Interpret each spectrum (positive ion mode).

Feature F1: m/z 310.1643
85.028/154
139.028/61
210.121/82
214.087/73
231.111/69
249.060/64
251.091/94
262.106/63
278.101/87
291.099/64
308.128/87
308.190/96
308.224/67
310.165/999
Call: Ion formula probably C16H24NO5+. Retention time: 1.9 min.

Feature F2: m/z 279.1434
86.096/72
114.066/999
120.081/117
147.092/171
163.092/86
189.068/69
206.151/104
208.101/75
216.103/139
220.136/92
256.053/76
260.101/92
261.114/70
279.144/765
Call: Small ions: 147.092 C9H11N2+, 120.081 C8H10N+, 86.096 C5H12N+. Formula: undetermined. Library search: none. Retention time: 1.8 min.

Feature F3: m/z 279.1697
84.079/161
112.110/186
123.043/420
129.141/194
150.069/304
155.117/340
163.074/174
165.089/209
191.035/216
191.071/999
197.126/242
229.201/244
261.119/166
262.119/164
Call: Ion formula probably C15H23N2O3+. Retention time: 1.9 min.

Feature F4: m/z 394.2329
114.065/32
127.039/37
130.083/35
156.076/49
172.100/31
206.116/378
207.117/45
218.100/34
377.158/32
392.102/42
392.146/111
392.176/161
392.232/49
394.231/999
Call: Ion formula probably C20H32N3O5+. Retention time: 1.8 min.
Peak assignments: 394.231: C20H32N3O5+ precursor | 206.116: C12H16NO2+ | 156.076: C6H10N3O2+ | 127.039: C6H7O3+ | 114.065: C4H8N3O+

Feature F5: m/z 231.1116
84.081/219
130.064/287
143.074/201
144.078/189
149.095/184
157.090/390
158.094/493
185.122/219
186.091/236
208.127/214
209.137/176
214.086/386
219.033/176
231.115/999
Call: Small ions: 130.064 C9H8N+, 84.081 C5H10N+. Formula: undetermined. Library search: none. Retention time: 1.9 min.

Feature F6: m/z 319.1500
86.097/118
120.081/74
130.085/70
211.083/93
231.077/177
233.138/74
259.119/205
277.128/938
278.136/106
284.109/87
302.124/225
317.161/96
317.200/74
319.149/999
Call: Ion formula probably C14H19N6O3+. A better scan would help confirm this. Retention time: 1.8 min.
Peak assignments: 319.149: C14H19N6O3+ precursor | 302.124: C14H16N5O3+ | 278.136: C13H18N4O3+• | 277.128: C13H17N4O3+ | 259.119: C13H15N4O2+ | 233.138: C12H17N4O+ | 130.085: C6H12NO2+ | 120.081: C8H10N+

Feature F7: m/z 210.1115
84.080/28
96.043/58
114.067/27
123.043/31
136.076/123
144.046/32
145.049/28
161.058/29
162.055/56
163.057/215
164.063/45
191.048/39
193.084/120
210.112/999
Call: C11H16NO3+; most likely C11H15NO3 as [M+H]+. No structure assigned. Retention time: 1.7 min.

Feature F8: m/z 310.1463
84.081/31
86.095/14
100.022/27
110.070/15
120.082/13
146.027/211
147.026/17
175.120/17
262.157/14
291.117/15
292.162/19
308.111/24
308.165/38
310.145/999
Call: Small ions: 110.070 C5H8N3+, 84.081 C5H10N+. Tentative formulas, best first: C16H24NO3S+, score 0.48. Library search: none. Retention time: 1.9 min.

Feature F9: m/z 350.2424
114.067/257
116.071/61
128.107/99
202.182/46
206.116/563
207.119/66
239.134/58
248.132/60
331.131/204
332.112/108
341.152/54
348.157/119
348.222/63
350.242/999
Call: Small ions: 116.071 C5H10NO2+. Formula: undetermined. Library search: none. Retention time: 1.9 min.

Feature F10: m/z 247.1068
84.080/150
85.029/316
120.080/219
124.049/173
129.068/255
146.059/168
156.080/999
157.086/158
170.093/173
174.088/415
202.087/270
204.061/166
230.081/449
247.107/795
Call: The ion is C13H15N2O3+. Retention time: 1.7 min.

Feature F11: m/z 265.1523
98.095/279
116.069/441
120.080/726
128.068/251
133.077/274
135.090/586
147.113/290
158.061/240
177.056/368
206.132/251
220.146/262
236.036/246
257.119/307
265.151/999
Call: Small ions: 120.080 C8H10N+, 116.069 C5H10NO2+, 98.095 C6H12N+. Formula: undetermined. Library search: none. Retention time: 1.9 min.

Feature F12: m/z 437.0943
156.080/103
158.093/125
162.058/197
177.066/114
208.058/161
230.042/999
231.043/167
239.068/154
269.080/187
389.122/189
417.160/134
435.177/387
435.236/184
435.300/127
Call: Ion formula probably C20H18N2NaO8+. A better scan would help confirm this. Retention time: 1.8 min.
Peak assignments: 269.080: C16H13O4+ | 239.068: C13H12NaO3+ | 230.042: C10H9NNaO4+ | 208.058: C8H11NNaO4+ | 156.080: C11H10N+

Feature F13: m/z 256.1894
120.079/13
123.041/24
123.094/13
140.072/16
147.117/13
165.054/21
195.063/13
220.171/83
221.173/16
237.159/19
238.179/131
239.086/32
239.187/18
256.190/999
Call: Ion formula probably C14H26NO3+. Retention time: 1.9 min.

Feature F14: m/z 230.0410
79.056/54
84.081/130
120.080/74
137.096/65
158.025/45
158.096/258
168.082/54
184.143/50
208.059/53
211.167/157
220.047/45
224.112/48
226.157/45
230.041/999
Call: Ion formula probably C10H9NNaO4+. Another ion of the same compound would help confirm this. Retention time: 1.8 min.

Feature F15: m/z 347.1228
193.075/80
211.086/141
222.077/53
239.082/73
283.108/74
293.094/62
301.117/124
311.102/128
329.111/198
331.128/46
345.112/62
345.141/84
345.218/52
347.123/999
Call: C17H19N2O6+; most likely C17H18N2O6 as [M+H]+. No structure assigned. Retention time: 1.9 min.
Peak assignments: 347.123: C17H19N2O6+ precursor | 329.111: C17H17N2O5+ | 311.102: C17H15N2O4+ | 301.117: C16H17N2O4+ | 222.077: C14H10N2O+• | 211.086: C13H11N2O+ | 193.075: C13H9N2+
Ranked candidates for C17H18N2O6 [M+H]+: O=C(O)c1cc2c([nH]c3ccccc32)c(C(O)CC(O)C(O)CO)n1 (in silico), p=0.18 | something else, p=0.82

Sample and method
Sample origin: Mus musculus
Mass spectrometer: maXis
Run details: treatment: saline, Streptococcus; material: feces
Dataset: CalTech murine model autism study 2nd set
